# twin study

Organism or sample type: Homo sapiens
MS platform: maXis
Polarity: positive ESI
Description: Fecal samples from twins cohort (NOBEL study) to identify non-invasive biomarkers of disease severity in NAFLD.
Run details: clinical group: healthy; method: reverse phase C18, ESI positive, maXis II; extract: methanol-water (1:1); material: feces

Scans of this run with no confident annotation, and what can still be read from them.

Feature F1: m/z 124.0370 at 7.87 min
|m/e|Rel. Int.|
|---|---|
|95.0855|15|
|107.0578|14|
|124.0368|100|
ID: Best ion formula, uncertain: C4H7NNaO2+. This scan alone may not settle the call.

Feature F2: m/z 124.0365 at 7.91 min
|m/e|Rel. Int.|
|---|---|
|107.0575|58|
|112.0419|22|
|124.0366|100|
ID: Best ion formula, uncertain: C4H7NNaO2+. This scan alone may not settle the call.

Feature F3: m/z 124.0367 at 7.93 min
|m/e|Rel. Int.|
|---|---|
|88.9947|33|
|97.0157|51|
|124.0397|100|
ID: Best ion formula, uncertain: C4H7NNaO2+. This scan alone may not settle the call.
